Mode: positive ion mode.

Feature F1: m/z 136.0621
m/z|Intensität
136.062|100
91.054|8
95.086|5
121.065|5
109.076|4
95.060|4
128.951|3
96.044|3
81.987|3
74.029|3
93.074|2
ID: Ion formula probably C5H6N5+. Elutes at 187 s.

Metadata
Acquired on: Q Exactive
Run type: blank
Dataset: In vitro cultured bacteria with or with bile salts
Keywords: Bile acids, Mono-culture
Repository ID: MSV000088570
